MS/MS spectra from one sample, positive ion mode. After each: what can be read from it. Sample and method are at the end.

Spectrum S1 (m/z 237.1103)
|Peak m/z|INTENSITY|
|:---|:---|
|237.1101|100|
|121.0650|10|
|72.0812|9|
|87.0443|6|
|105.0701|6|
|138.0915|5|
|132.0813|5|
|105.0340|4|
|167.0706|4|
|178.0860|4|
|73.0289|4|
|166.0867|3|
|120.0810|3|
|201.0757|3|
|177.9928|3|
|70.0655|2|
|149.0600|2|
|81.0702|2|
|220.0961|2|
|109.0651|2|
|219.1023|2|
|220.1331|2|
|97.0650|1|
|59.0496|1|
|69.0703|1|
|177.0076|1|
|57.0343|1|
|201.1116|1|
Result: Fragments with one fitting formula: 132.0813 C9H10N+, 120.0810 C8H10N+, 109.0651 C7H9O+, 105.0701 C8H9+, 87.0443 C4H7O2+, 81.0702 C6H9+, 73.0289 C3H5O2+, 72.0812 C4H10N+, 70.0655 C4H8N+, 69.0703 C5H9+, 59.0496 C3H7O+, 57.0343 C3H5O+. No formula scored well. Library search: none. tR 1.6 min.

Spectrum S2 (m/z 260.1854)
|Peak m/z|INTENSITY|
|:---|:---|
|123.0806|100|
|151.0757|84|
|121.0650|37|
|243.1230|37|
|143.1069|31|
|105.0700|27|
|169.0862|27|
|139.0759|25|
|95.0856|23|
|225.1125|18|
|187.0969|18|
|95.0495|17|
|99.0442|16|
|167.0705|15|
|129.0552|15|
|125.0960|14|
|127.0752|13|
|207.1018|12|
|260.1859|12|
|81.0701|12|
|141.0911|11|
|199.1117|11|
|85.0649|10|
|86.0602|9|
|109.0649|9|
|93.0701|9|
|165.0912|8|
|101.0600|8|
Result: Tentative composition C13H26NO4+. tR 1.6 min.
Peaks:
- m/z 81.0701 C6H9+
- m/z 85.0649 C5H9O+
- m/z 93.0701 C7H9+
- m/z 95.0495 C6H7O+
- m/z 95.0856 C7H11+
- m/z 99.0442 C5H7O2+
- m/z 101.0600 C5H9O2+
- m/z 105.0700 C8H9+
- m/z 109.0649 C7H9O+
- m/z 121.0650 C8H9O+
- m/z 123.0806 C8H11O+
- m/z 125.0960 C8H13O+
- m/z 127.0752 C7H11O2+
- m/z 129.0552 C6H9O3+
- m/z 139.0759 C8H11O2+
- m/z 141.0911 C8H13O2+
- m/z 143.1069 C8H15O2+
- m/z 165.0912 C10H13O2+ loss of C3H13NO2
- m/z 187.0969 C9H15O4+ loss of C4H11N
- m/z 260.1859 precursor

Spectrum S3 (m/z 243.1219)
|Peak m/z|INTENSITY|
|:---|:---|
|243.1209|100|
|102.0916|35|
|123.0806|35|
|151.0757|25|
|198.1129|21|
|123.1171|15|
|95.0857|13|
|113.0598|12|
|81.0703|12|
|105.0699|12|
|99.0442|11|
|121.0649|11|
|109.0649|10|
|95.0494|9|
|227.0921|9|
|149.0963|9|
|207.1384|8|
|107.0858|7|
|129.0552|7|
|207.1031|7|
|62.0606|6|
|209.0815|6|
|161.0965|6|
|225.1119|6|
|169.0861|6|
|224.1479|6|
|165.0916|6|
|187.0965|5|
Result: Precursor loses H2O to 225.1119. Fragments with one fitting formula: 129.0552 C6H9O3+, 123.1171 C9H15+, 107.0858 C8H11+, 105.0699 C8H9+, 95.0857 C7H11+, 95.0494 C6H7O+, 81.0703 C6H9+, 62.0606 C2H8NO+. No formula scored well. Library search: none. tR 1.6 min.

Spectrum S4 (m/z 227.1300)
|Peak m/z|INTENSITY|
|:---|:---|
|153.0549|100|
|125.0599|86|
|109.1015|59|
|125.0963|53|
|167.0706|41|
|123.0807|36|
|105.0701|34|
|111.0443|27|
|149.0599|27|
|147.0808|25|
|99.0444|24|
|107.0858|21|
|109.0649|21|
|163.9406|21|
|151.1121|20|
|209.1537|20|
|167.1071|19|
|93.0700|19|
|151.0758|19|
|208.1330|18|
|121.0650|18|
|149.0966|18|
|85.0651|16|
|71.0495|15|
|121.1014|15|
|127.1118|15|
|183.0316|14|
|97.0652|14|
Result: Fragments with one fitting formula: 151.1121 C10H15O+, 149.0966 C10H13O+, 123.0807 C8H11O+, 121.1014 C9H13+, 109.1015 C8H13+, 107.0858 C8H11+, 105.0701 C8H9+, 99.0444 C5H7O2+, 97.0652 C6H9O+, 93.0700 C7H9+, 85.0651 C5H9O+, 71.0495 C4H7O+. No formula scored well. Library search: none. tR 1.6 min.

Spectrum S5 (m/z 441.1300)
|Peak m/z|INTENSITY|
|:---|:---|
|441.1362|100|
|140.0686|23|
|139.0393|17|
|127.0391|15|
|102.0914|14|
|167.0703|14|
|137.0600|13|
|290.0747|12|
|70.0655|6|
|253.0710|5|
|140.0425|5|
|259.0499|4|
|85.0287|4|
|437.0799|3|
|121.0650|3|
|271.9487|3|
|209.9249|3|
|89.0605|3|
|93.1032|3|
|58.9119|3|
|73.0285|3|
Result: Fragments with one fitting formula: 89.0605 C4H9O2+, 85.0287 C4H5O2+, 73.0285 C3H5O2+, 70.0655 C4H8N+. Tentative formulas, best first: C14H27N4O8P2+ (87% of fragment height). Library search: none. tR 1.6 min.

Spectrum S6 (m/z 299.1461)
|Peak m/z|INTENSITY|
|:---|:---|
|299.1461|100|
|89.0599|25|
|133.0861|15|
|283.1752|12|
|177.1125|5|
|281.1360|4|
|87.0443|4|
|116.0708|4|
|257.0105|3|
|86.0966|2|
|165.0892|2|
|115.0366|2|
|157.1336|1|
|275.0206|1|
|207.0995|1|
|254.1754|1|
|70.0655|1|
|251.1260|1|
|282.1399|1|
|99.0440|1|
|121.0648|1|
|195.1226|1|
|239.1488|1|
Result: Ion C13H24NaO6+, likely [M+Na]+ of C13H24O6; structure open. This scan alone may not settle the call. tR 1.6 min.
Peaks:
- m/z 87.0443 C4H7O2+
- m/z 89.0599 C4H9O2+
- m/z 115.0366 C3H8NaO3+
- m/z 133.0861 C6H13O3+
- m/z 165.0892 C8H14NaO2+
- m/z 177.1125 C8H17O4+
- m/z 207.0995 C10H16NaO3+ loss of C3H8O3
- m/z 281.1360 C13H22NaO5+ loss of H2O
- m/z 299.1461 precursor

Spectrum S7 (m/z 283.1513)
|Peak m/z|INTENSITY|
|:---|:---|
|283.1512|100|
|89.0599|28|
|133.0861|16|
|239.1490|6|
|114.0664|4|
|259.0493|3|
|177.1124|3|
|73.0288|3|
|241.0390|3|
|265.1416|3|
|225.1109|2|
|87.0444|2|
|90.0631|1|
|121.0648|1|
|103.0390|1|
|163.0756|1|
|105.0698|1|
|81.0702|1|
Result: Ion C13H24NaO5+, likely [M+Na]+ of C13H24O5; structure open. This scan alone may not settle the call. tR 1.6 min.
Peaks:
- m/z 73.0288 C3H5O2+
- m/z 87.0444 C4H7O2+
- m/z 89.0599 C4H9O2+
- m/z 121.0648 C8H9O+
- m/z 133.0861 C6H13O3+
- m/z 177.1124 C8H17O4+
- m/z 225.1109 C10H18NaO4+ loss of C3H6O
- m/z 265.1416 C13H22NaO4+ loss of H2O
- m/z 283.1512 precursor

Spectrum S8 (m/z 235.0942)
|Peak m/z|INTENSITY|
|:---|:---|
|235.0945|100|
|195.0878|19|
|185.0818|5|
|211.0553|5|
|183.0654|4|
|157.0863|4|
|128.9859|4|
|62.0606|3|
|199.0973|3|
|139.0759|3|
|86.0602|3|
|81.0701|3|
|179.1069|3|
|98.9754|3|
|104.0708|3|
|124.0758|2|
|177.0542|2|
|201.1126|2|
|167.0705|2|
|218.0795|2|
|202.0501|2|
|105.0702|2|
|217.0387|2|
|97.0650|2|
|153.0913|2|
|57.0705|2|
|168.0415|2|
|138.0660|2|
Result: The ion is C11H16NaO4+. This scan alone may not settle the call. tR 1.6 min.

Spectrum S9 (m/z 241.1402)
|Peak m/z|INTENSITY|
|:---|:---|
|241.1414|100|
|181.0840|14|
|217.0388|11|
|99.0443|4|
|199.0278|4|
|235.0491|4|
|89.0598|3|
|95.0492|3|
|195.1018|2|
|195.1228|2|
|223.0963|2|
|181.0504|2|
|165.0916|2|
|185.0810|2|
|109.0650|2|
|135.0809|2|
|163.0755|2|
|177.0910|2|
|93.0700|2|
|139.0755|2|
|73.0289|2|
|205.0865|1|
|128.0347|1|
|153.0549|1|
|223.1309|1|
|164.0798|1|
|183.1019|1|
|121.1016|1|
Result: Fragments with one fitting formula: 89.0598 C4H9O2+, 73.0289 C3H5O2+. No formula scored well. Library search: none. tR 1.6 min.

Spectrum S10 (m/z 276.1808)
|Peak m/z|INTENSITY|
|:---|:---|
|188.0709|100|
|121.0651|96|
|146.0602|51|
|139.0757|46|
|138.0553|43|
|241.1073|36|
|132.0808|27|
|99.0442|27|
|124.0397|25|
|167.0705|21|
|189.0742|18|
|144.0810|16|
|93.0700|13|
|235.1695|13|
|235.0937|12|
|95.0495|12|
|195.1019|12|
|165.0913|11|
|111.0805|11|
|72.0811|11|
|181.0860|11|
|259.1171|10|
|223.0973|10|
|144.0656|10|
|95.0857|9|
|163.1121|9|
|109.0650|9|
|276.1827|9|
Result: Tentative composition C13H26NO5+. tR 1.6 min.
Peaks:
- m/z 93.0700 C7H9+
- m/z 95.0495 C6H7O+
- m/z 95.0857 C7H11+
- m/z 99.0442 C5H7O2+
- m/z 109.0650 C7H9O+
- m/z 111.0805 C7H11O+
- m/z 121.0651 C8H9O+
- m/z 139.0757 C8H11O2+
- m/z 163.1121 C11H15O+
- m/z 165.0913 C10H13O2+
- m/z 181.0860 C10H13O3+ loss of C3H13NO2
- m/z 195.1019 C11H15O3+ loss of C2H11NO2
- m/z 276.1827 precursor

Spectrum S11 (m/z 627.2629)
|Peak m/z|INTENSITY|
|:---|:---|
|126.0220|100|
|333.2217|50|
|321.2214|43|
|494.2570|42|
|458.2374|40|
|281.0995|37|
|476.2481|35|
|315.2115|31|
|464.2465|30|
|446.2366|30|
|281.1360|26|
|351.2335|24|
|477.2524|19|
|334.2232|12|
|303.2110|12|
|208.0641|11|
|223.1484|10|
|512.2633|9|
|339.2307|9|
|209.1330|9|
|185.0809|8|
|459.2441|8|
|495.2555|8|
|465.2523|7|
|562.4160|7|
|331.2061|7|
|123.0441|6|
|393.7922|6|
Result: Ion C26H47N2O11S2+, likely [M+NH4]+ of C26H43NO11S2; structure open. tR 1.7 min.
Peaks:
- m/z 123.0441 C7H7O2+
- m/z 126.0220 C2H8NO3S+
- m/z 185.0809 C9H13O4+
- m/z 208.0641 C7H14NO4S+
- m/z 464.2465 C25H38NO5S+
- m/z 477.2524 C23H41O8S+

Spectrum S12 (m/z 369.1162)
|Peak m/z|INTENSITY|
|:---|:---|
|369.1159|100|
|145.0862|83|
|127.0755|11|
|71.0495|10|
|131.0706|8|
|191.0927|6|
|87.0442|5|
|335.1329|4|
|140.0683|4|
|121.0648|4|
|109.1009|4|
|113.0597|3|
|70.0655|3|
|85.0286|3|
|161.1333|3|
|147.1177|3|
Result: Ion C15H22NaO9+, likely [M+Na]+ of C15H22O9; structure open. This scan alone may not settle the call. tR 1.7 min.
Peaks:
- m/z 71.0495 C4H7O+
- m/z 85.0286 C4H5O2+
- m/z 87.0442 C4H7O2+
- m/z 109.1009 C8H13+
- m/z 113.0597 C6H9O2+
- m/z 121.0648 C8H9O+
- m/z 127.0755 C7H11O2+
- m/z 131.0706 C6H11O3+
- m/z 145.0862 C7H13O3+
- m/z 191.0927 C8H15O5+
- m/z 369.1159 precursor

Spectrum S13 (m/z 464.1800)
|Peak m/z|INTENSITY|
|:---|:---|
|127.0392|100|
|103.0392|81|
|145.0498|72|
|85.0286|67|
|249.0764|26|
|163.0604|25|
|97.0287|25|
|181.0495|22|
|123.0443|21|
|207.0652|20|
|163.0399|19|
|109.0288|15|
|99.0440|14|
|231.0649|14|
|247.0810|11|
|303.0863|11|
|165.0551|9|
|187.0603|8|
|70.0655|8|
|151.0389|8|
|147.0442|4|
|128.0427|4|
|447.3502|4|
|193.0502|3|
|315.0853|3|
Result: Tentatively COc1cc(OC2OC(COC(=O)CC(C)(O)CC(=O)O)C(O)C(O)C2O)ccc1O or a related isomer (C19H26O12, [M+NH4]+). tR 1.7 min.
Candidates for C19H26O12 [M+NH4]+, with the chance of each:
- COc1cc(OC2OC(COC(=O)CC(C)(O)CC(=O)O)C(O)C(O)C2O)ccc1O: 28%
- none of these: 72%
Peaks:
- m/z 85.0286 C4H5O2+
- m/z 97.0287 C5H5O2+
- m/z 99.0440 C5H7O2+
- m/z 103.0392 C4H7O3+
- m/z 109.0288 C6H5O2+
- m/z 123.0443 C7H7O2+
- m/z 127.0392 C6H7O3+
- m/z 145.0498 C6H9O4+
- m/z 151.0389 C8H7O3+
- m/z 163.0399 C9H7O3+
- m/z 163.0604 C6H11O5+
- m/z 165.0551 C9H9O3+
- m/z 181.0495 C9H9O4+
- m/z 187.0603 C8H11O5+
- m/z 207.0652 C11H11O4+
- m/z 231.0649 C13H11O4+
- m/z 247.0810 C10H15O7+
- m/z 249.0764 C13H13O5+
- m/z 303.0863 C16H15O6+

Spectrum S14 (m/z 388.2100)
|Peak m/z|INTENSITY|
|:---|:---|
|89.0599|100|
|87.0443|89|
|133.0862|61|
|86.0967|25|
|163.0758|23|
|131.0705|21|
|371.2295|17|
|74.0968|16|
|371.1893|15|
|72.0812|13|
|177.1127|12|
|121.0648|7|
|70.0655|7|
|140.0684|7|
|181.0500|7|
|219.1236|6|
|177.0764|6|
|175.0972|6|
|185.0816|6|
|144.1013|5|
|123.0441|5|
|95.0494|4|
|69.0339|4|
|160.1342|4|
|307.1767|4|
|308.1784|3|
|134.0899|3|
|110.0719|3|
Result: Fragments with one fitting formula: 89.0599 C4H9O2+, 87.0443 C4H7O2+, 86.0967 C5H12N+, 74.0968 C4H12N+, 72.0812 C4H10N+, 70.0655 C4H8N+. Tentative formulas, best first: C22H30NO5+ (87% of fragment height). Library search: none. tR 1.7 min.

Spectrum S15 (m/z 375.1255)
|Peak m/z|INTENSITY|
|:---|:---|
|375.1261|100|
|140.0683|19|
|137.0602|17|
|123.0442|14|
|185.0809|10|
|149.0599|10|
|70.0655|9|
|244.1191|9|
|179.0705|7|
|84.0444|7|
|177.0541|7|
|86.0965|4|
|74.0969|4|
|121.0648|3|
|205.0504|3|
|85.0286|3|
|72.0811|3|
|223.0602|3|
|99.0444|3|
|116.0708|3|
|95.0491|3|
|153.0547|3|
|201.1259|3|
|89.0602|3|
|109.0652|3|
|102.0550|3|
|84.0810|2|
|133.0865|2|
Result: Fragments with one fitting formula: 133.0865 C6H13O3+, 116.0708 C5H10NO2+, 109.0652 C7H9O+, 102.0550 C4H8NO2+, 99.0444 C5H7O2+, 89.0602 C4H9O2+, 86.0965 C5H12N+, 85.0286 C4H5O2+, 84.0810 C5H10N+, 84.0444 C4H6NO+, 74.0969 C4H12N+, 72.0811 C4H10N+, 70.0655 C4H8N+. No formula scored well. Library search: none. tR 1.7 min.

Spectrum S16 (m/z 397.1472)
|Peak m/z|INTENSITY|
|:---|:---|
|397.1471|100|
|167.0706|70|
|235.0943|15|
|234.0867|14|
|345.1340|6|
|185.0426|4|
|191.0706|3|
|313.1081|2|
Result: Tentatively Dihydrosyringin, COc1cc(CCCO)cc(OC)c1OC1OC(CO)C(O)C(O)C1O or a related isomer (C17H26O9, [M+Na]+). tR 1.7 min.
Candidates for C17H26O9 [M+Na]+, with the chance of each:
- Dihydrosyringin, COc1cc(CCCO)cc(OC)c1OC1OC(CO)C(O)C(O)C1O: 41%
- none of these: 59%
Peaks:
- m/z 167.0706 C9H11O3+
- m/z 185.0426 C6H10NaO5+
- m/z 191.0706 C11H11O3+
- m/z 234.0867 C11H15NaO4+•
- m/z 235.0943 C11H16NaO4+
- m/z 397.1471 precursor

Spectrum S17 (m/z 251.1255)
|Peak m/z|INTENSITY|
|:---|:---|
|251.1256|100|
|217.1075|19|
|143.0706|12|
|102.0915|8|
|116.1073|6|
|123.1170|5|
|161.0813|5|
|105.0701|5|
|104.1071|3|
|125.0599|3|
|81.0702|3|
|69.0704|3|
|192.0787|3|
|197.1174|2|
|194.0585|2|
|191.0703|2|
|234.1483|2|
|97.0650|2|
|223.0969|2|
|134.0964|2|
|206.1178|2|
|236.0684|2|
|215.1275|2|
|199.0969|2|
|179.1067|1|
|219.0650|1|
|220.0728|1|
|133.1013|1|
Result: Ion C12H20NaO4+, likely [M+Na]+ of C12H20O4; structure open. tR 1.7 min.

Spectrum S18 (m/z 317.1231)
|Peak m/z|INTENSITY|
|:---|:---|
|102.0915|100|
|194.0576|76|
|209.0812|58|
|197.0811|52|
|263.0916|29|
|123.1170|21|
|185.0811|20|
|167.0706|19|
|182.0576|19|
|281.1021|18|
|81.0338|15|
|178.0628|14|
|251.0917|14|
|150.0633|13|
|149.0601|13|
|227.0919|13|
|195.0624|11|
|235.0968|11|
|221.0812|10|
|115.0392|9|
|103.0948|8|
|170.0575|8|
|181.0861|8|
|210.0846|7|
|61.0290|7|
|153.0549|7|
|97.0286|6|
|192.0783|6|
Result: Ion C14H21O8+, likely [M+H]+ of C14H20O8; structure open. tR 1.7 min.
Peaks:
- m/z 61.0290 C2H5O2+
- m/z 81.0338 C5H5O+
- m/z 97.0286 C5H5O2+
- m/z 115.0392 C5H7O3+
- m/z 123.1170 C9H15+
- m/z 149.0601 C9H9O2+
- m/z 153.0549 C8H9O3+
- m/z 167.0706 C9H11O3+
- m/z 178.0628 C10H10O3+•
- m/z 181.0861 C10H13O3+
- m/z 182.0576 C9H10O4+•
- m/z 185.0811 C9H13O4+
- m/z 194.0576 C10H10O4+•
- m/z 197.0811 C10H13O4+
- m/z 209.0812 C11H13O4+
- m/z 221.0812 C12H13O4+ loss of C2H8O4
- m/z 227.0919 C11H15O5+ loss of C3H6O3
- m/z 235.0968 C13H15O4+ loss of CH6O4
- m/z 251.0917 C13H15O5+ loss of CH6O3
- m/z 263.0916 C14H15O5+ loss of 3 H2O
- m/z 281.1021 C14H17O6+ loss of 2 H2O

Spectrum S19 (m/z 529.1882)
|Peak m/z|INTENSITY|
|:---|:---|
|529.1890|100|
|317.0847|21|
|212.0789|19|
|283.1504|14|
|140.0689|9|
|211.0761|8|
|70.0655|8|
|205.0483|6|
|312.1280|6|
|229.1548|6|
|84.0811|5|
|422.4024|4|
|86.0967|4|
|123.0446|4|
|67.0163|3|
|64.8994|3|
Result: Fragments with one fitting formula: 123.0446 C7H7O2+, 86.0967 C5H12N+, 84.0811 C5H10N+, 70.0655 C4H8N+. No formula scored well. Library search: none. tR 1.7 min.

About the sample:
Organism: Homo sapiens
Mass spectrometer: Q Exactive
Method: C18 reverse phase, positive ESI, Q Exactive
Material: feces
Extract: ethanol-water (9:1)
Time: day 6
Tags: SEED, untargeted metabolomics, fecal
